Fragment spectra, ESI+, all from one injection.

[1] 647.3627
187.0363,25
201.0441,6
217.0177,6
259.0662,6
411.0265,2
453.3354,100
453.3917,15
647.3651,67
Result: Ranked ion formulas (unconfirmed): C36H57O6P2+ (score 0.12, explains 94%). Eluted at 5.4 min.

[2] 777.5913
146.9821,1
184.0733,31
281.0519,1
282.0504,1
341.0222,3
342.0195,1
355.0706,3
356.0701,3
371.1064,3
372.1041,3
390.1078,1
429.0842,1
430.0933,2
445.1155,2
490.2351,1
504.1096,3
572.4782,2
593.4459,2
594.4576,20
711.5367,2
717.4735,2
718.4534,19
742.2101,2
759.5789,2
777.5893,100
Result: Ion formula probably C45H82N2O6P+. A better scan would help confirm this. Eluted at 5.5 min.

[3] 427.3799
93.0720,6
97.0985,5
121.1099,5
139.1112,18 <C9H15O+>
146.8751,10
165.0903,31 <C10H13O2+>
185.1170,100 <C10H17O3+>
203.1314,14
232.9875,15
245.1038,7
315.2505,4
427.3814,42 <C26H51O4+ (precursor)>
Result: Ion C26H51O4+, likely [M+H]+ of C26H50O4; structure open. A better scan would help confirm this. Eluted at 5.6 min.
Ranked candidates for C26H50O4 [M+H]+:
  Dioctyl sebacate, CCCCCCCCOC(=O)CCCCCCCCC(=O)OCCCCCCCC, p=22%
  bis (2ethylhexyl) sebacate, CCCCC(CC)COC(=O)CCCCCCCCC(=O)OCC(CC)CCCC, p=14%
  not listed, p=64%

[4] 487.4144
57.0809,3
83.0892,4
111.1205,5
141.1642,2
149.1065,2
151.0759,14 <C9H11O2+>
157.1023,3 <C12H13+>
163.1105,4
165.0898,43
173.0977,2
173.1349,3
174.1125,2
175.0775,5
175.1154,4
177.0887,18
179.0724,9
188.0800,3
189.0912,6 <C12H13O2+>
189.1294,6
191.1061,11 <C12H15O2+>
203.1065,41 <C13H15O2+>
205.1221,11 <C13H17O2+>
217.1298,5
219.1431,5
231.1370,12 <C15H19O2+>
245.1565,5
263.1594,4
263.1777,4
345.2757,3
399.3277,8 <C27H43O2+ (loss of C5H12O)>
415.3625,3
427.0109,5
427.3584,77 <C29H47O2+ (loss of C3H8O)>
429.3735,15 <C29H49O2+ (loss of C3H6O)>
445.3744,12
487.4167,100 <C32H55O3+ (precursor)>
Result: Ion formula probably C32H55O3+. Eluted at 5.8 min.
Ranked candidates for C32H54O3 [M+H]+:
  C=CCOCc1c(O)c(C)c(C)c2c1CCC(C)(CCCC(C)CCCC(C)CCCC(C)C)O2, p=21%
  Cc1c(C)c2c(c(C)c1OCC1CO1)CCC(C)(CCCC(C)CCCC(C)CCCC(C)C)O2, p=19%
  Cc1c(C)c2c(c(C)c1O)CC(CC1CO1)C(C)(CCCC(C)CCCC(C)CCCC(C)C)O2, p=8%
  Cc1c(C)c2c(c(C)c1O)CC(OC1CC1)C(C)(CCCC(C)CCCC(C)CCCC(C)C)O2, p=6%
  not listed, p=46%

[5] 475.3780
116.9727,2
151.0760,24 <C9H11O2+>
161.1343,2
163.0740,2
167.0703,68 <C9H11O3+>
207.1368,2
209.0798,50 <C11H13O4+>
415.3628,17
433.3658,12 <C28H49O3+ (loss of C2H2O)>
433.3867,2
442.0011,3
475.3800,100 <C30H51O4+ (precursor)>
Result: Tentatively Cc1c(C)c2c(c(C)c1OC(=O)O)CCC(C)(CCCC(C)CCCC(C)CCCC(C)C)O2 or a related isomer (C30H50O4, [M+H]+). Likely class: Prenol lipids. Eluted at 5.8 min.

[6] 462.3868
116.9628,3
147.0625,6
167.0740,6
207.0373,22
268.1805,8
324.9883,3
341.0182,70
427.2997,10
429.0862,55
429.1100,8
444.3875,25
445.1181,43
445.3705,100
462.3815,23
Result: Reads as siloxane background ion. Eluted at 6.0 min.

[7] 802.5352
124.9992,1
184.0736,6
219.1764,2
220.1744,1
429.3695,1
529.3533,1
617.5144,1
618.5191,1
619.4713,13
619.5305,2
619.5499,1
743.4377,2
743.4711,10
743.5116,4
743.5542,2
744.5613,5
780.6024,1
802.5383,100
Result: Ion formula probably C46H77NO8P+. A better scan would help confirm this. Eluted at 6.0 min.

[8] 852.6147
146.9812,1
184.0734,14 <C5H15NO4P+>
185.0718,1
356.0713,1
373.0981,1
506.3610,1 <C26H53NO6P+>
524.3267,1
550.3458,1
669.5029,5
669.5233,1
669.5984,5
793.4726,2
794.5740,9 <C45H81NO8P+ (loss of C3H6O)>
794.6051,2 <C46H85NO7P+ (loss of C2H2O2)>
826.5714,1
834.6008,16 <C48H85NO8P+ (loss of H2O)>
834.6514,1
849.8619,2
849.8784,2
849.9606,2
852.6123,100 <C48H87NO9P+ (precursor)>
Result: Ion C48H87NO9P+, likely [M+H]+ of C48H86NO9P; structure open. Likely class: Glycerophospholipids. Eluted at 6.0 min.

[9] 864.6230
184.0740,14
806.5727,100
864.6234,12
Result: Ion formula probably C46H88NO13+. What was isolated is the M+2 isotope of that ion. Eluted at 6.1 min.

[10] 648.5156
217.1994,2
337.2732,100 <C21H37O3+>
613.4868,69 <C39H65O5+ (loss of H2O + NH3)>
613.5242,2
631.4890,17
631.5315,2
648.5230,39 <C39H70NO6+ (precursor)>
Result: Ion formula probably C39H70NO6+. Eluted at 6.5 min.

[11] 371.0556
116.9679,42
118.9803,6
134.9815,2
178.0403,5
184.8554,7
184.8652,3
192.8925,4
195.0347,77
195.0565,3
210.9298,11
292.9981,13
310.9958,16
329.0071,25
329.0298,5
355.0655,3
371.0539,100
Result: Reads as metal adduct ion. Eluted at 6.6 min.

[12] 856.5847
146.9833,1
184.0749,1
185.0769,1
469.2733,1
651.5392,3
673.5173,21
797.5127,20 <C45H75NaO8P+ (loss of C3H9N)>
853.8588,1
856.5854,100 <C48H84NNaO8P+ (precursor)>
Result: Ion C48H84NNaO8P+, likely [M+Na]+ of C48H84NO8P; structure open. Eluted at 6.7 min.

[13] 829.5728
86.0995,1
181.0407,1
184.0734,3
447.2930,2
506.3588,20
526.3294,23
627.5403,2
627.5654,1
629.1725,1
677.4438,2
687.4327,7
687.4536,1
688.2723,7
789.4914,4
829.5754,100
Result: Ion formula probably C47H83NaO8P+. This ion alone may not settle the call. Eluted at 6.8 min.

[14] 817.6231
125.0026,10
166.0647,4
184.0741,95 <C5H15NO4P+>
185.0804,4
341.3043,4
443.2456,3
447.2853,3
502.3318,43 <C26H49NO6P+>
506.3579,70 <C26H53NO6P+>
524.3688,4
526.3260,33
526.3577,4
535.3212,6 <C30H48O6P+>
603.5281,7
603.5472,7
612.5358,3
627.5294,11
633.5466,4
634.5414,16
664.2742,5
665.4525,3
675.4400,29
676.5413,3
677.4567,9
688.2944,5
765.4752,17
769.5079,7
789.4641,9
800.5986,5 <C48H83NO6P+ (loss of NH3)>
800.6310,4
810.5987,100
815.6968,4
Result: Ion formula probably C48H86N2O6P+. Eluted at 6.9 min.

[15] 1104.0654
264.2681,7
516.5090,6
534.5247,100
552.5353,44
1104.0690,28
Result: Ion formula probably C70H139N2O6+. Some main peaks are unassigned, so the spectrum may be mixed. Eluted at 7.2 min.

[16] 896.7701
184.0742,1
263.2400,1
575.5020,3
579.5246,1
597.4859,3 <C37H66NaO4+>
599.5039,40
601.5242,5
821.6335,1
837.5851,2
838.6282,17
879.7451,14 <C55H100NaO6+ (loss of NH3)>
896.7689,100 <C55H103NNaO6+ (precursor)>
Result: Ion formula probably C55H103NNaO6+. This ion alone may not settle the call. Eluted at 7.5 min.

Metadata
Organism listed for the study: Homo sapiens/Rattus norvegicus
Method: QTOF positive mode
Title: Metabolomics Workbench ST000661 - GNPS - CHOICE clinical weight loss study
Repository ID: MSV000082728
